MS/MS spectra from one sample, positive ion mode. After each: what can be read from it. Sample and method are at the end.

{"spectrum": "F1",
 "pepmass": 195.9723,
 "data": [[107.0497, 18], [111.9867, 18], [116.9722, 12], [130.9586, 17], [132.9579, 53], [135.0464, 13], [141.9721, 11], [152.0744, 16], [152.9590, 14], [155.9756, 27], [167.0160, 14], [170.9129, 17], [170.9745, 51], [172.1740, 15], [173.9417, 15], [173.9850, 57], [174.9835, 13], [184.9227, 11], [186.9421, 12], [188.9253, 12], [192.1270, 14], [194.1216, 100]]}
Reads as inorganic or metal-containing ion. Eluted at 900 s.

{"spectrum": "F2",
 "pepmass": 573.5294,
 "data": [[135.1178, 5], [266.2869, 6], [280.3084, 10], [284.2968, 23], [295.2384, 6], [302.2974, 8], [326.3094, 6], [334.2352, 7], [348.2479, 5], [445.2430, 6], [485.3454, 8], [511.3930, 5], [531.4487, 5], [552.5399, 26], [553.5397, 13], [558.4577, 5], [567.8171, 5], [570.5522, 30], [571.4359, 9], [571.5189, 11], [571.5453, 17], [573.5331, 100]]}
Fragments with one fitting formula: 135.1178 C10H15+. No formula scored well. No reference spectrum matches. Eluted at 810 s.

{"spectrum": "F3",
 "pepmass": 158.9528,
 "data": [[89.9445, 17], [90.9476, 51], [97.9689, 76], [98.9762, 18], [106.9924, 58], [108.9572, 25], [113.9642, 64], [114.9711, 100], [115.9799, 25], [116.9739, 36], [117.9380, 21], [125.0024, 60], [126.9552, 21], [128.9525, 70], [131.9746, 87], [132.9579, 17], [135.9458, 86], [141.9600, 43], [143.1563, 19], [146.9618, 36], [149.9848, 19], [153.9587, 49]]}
Reads as inorganic or metal-containing ion. Eluted at 898 s.

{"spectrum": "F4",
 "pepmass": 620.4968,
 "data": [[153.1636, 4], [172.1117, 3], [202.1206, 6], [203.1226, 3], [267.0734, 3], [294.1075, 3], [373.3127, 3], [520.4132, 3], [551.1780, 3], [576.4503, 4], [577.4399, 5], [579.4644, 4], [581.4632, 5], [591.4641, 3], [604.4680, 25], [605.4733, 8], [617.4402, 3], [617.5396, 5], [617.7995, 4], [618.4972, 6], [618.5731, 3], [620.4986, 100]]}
Fragments with one fitting formula: 172.1117 C12H14N+, 153.1636 C11H21+. No formula scored well. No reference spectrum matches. Eluted at 869 s.

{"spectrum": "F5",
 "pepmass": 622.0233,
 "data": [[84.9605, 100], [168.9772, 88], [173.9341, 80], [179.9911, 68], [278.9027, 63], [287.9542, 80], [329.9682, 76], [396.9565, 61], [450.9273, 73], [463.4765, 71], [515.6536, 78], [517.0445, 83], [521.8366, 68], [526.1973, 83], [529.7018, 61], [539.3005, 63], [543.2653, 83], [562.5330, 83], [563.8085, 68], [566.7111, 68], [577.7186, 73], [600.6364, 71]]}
Reads as inorganic or metal-containing ion. Eluted at 899 s.

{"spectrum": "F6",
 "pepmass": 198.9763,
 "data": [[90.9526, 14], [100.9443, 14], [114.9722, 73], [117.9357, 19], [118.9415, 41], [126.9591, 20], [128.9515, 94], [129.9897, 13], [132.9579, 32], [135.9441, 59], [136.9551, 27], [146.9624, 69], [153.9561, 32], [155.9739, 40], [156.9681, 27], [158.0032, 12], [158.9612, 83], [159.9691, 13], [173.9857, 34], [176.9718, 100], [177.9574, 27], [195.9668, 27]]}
Reads as inorganic or metal-containing ion. Eluted at 900 s.

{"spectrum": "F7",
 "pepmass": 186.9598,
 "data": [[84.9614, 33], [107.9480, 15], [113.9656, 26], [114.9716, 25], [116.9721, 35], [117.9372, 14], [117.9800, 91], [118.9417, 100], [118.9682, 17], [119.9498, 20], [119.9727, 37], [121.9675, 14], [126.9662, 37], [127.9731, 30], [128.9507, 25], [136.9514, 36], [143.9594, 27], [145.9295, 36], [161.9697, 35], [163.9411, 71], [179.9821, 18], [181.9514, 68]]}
Reads as inorganic or metal-containing ion. Eluted at 902 s.

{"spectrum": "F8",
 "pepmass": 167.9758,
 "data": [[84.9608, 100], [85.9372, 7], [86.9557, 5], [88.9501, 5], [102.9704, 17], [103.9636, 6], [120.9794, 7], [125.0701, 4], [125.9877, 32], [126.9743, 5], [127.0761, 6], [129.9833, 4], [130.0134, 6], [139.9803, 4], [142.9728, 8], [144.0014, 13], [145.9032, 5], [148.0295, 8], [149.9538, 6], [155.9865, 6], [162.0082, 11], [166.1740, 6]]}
Reads as inorganic or metal-containing ion. Eluted at 901 s.

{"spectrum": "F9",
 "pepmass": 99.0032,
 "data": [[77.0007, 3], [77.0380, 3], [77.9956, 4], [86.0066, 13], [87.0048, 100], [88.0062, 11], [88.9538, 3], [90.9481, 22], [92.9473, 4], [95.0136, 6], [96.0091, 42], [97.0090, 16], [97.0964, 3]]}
No formula scored well. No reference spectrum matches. Eluted at 900 s.

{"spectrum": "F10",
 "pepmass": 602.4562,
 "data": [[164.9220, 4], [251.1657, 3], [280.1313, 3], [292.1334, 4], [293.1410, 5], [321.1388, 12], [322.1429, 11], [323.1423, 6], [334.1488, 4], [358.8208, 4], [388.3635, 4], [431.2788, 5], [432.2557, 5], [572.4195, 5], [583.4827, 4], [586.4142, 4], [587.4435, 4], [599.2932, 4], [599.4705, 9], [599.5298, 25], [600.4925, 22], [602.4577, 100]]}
No formula scored well. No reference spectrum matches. Eluted at 837 s.

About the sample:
Organism: Mus musculus
Mass spectrometer: maXis
Preparation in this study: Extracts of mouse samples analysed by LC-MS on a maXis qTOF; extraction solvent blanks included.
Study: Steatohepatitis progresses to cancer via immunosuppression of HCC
